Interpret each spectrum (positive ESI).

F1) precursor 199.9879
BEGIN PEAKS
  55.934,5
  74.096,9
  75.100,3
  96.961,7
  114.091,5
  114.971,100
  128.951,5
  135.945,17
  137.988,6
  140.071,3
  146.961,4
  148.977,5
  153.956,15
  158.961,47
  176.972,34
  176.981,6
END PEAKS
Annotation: Reads as inorganic or metal-containing ion. Confidence 0.80. tR 151 s.

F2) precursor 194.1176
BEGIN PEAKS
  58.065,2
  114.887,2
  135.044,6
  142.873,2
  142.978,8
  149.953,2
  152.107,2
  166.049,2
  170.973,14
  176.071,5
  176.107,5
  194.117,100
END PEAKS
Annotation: Ion C11H16NO2+, likely [M+H]+ of C11H15NO2; structure open. tR 144 s.

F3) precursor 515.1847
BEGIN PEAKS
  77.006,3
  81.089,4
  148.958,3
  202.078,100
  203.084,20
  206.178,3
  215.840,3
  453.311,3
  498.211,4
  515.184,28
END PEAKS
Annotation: Ion C20H32N2NaO12+, likely [M+Na]+ of C20H32N2O12; structure open. Likely class: Organooxygen compounds. Another ion of the same compound would help confirm this. Confidence 0.87. tR 145 s.

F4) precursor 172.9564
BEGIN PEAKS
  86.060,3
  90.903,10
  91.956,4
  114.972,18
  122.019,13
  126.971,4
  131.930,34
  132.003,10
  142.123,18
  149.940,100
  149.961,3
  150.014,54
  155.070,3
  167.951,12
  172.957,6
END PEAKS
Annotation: Reads as inorganic or metal-containing ion. Confidence 0.80. tR 125 s.

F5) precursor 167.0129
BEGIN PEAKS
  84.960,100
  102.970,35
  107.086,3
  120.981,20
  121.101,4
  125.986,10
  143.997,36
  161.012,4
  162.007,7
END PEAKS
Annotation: Reads as inorganic or metal-containing ion. Confidence 0.80. tR 136 s.

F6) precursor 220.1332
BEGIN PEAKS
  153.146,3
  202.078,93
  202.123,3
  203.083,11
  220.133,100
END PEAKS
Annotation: The ion is C13H18NO2+. A better scan would help confirm this. tR 128 s.

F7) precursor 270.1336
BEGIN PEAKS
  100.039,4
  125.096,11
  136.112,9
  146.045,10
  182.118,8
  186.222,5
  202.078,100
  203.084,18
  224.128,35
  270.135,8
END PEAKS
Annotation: The ion is C13H20NO5+. Another ion of the same compound would help confirm this. Some main peaks are unassigned, so the spectrum may be mixed. tR 156 s.

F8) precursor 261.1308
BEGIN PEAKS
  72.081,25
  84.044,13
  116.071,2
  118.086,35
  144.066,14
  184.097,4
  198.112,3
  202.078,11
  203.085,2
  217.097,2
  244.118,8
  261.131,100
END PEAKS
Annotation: The ion is C10H22NaO6+. Another ion of the same compound would help confirm this. tR 138 s.

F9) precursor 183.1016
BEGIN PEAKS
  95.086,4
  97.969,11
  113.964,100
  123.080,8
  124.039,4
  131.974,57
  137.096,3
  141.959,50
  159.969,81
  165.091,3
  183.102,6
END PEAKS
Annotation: Ion formula probably C10H15O3+. This spectrum alone may not be enough to confirm it. Some main peaks are unassigned, so the spectrum may be mixed. tR 122 s.

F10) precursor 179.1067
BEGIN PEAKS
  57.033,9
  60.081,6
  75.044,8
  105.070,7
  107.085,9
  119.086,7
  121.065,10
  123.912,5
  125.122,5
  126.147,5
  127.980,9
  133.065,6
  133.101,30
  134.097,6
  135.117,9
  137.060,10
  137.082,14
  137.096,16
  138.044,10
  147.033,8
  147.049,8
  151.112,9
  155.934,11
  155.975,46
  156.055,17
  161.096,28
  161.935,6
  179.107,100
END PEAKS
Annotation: The ion is C11H15O2+. Confidence 1.00. tR 134 s.
Possible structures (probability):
3,3a-dimethyl-3,5,6,7-tetrahydroindene-2,4-dione, CC1C(=O)C=C2CCCC(=O)C21C as [M+H]+ 0.14
Loliolide, CC1(C)CC(O)CC2(C)OC(=O)C=C12 as [M+H-H2O]+ 0.07
3-methyldeca-3,5,7-triene-2,9-dione, CC(=O)C=CC=CC=C(C)C(C)=O as [M+H]+ 0.05
Actinidiolide, CC1(C)CC=CC2(C)OC(=O)C=C12 as [M+H]+ 0.04
not listed 0.70

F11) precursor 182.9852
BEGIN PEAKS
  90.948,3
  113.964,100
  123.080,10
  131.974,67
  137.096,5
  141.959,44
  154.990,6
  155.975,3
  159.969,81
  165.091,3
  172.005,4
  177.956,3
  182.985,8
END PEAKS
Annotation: Reads as inorganic or metal-containing ion. Confidence 0.80. tR 133 s.

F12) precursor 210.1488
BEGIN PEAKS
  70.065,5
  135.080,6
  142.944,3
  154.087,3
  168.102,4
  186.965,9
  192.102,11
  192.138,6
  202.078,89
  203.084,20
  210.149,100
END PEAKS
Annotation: The ion is C12H20NO2+. A better scan would help confirm this. tR 142 s.

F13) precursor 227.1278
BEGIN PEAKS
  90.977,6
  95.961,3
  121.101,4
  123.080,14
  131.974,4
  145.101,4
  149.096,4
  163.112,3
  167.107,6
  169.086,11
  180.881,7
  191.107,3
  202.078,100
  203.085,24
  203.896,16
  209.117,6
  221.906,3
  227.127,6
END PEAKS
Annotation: Ion C12H19O4+, likely [M+H]+ of C12H18O4; structure open. Some main peaks are unassigned, so the spectrum may be mixed. tR 120 s.

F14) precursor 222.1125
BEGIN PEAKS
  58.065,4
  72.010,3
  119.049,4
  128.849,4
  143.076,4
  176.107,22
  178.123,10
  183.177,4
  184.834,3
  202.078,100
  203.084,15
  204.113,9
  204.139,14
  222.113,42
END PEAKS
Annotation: Ion formula probably C12H16NO3+. This spectrum alone may not be enough to confirm it. tR 131 s.

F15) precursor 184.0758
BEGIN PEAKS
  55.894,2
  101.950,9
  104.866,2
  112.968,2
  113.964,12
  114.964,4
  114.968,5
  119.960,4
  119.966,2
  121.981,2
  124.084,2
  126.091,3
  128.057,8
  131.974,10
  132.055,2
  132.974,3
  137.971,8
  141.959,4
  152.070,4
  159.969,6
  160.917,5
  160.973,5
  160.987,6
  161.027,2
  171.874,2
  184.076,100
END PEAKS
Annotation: Reads as inorganic or metal-containing ion. Confidence 0.80. tR 131 s.

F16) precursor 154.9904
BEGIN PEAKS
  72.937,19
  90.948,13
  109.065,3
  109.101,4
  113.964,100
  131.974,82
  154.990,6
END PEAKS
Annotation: Reads as inorganic or metal-containing ion. Confidence 0.80. tR 126 s.

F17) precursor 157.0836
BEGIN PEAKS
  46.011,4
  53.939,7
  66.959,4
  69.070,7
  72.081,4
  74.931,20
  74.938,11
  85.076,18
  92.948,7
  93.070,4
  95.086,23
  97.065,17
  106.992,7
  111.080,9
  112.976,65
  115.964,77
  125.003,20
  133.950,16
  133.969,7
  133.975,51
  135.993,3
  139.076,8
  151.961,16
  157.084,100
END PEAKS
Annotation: Ion formula probably C6H14NaO3+. This spectrum alone may not be enough to confirm it. Some main peaks are unassigned, so the spectrum may be mixed. tR 137 s.

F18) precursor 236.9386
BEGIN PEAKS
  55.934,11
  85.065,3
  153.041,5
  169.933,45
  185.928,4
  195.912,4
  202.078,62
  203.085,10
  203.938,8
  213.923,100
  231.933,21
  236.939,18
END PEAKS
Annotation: Reads as inorganic or metal-containing ion. Confidence 0.80. tR 126 s.

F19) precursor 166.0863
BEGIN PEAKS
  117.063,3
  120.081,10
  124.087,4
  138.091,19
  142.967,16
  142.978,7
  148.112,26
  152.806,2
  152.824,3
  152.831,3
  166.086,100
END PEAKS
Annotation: The ion is C9H12NO2+. tR 126 s.

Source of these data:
Listed for the study as a whole: Synechococcus, environmental samples
Instrument: Orbitrap Exploris 480
Study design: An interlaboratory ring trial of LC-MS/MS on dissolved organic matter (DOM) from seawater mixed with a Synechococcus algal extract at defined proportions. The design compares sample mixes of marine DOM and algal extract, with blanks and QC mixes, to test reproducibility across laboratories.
Sample: material: algal extract only; method: Pos mode, MS2, Orbitrap Exploris 480, C18
Study: DOM Interlab Ring Trial LCMS - Lab 26
MassIVE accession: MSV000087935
